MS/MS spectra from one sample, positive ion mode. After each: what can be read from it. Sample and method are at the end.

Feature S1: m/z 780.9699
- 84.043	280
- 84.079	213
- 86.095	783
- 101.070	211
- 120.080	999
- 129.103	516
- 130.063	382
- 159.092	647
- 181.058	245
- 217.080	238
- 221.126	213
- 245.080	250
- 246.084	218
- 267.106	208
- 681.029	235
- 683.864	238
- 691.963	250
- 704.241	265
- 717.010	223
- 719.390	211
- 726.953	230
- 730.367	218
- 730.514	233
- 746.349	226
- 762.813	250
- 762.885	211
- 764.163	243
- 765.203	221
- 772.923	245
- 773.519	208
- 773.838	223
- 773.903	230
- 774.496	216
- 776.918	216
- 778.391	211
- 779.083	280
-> Low-mass fragments fit 101.070 C4H9N2O+, 86.095 C5H12N+, 84.079 C5H10N+. tR 3.6 min.

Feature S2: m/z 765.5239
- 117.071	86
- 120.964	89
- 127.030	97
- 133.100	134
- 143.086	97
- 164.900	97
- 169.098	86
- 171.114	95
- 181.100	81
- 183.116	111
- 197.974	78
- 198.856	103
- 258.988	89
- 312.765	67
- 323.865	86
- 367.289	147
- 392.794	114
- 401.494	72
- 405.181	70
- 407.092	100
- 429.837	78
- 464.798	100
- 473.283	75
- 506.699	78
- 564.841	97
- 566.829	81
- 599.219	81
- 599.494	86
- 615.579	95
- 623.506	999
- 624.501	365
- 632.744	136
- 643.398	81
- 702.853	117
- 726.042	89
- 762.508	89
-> A weak lead: PE 38:6, C43H74NO8P, [M+H]+. What was isolated is the M+1 isotope of that ion. (p = 0.69). tR 7.4 min.

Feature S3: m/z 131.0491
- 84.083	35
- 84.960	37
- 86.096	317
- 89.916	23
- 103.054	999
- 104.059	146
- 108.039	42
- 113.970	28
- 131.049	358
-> Losses from the precursor: CO to 103.054. tR 0.7 min.

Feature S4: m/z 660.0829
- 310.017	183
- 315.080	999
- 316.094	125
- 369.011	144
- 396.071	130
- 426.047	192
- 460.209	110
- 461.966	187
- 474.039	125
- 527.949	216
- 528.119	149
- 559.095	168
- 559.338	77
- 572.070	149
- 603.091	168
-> Formula candidates: C28H22NO18+, score 0.12. tR 0.5 min.

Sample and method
Sample origin: Homo sapiens
Acquired on: maXis
Preparation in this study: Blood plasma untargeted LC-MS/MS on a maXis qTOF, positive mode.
Sample: material: blood plasma; time: 360 min after dosing; treatment: probe drugs (omeprazole, dextromethorphan, caffeine, midazolam); method: LC-MS/MS positive mode maXis; clinical group: after antibiotics
Data set: INN - Drug Metabolism Blood
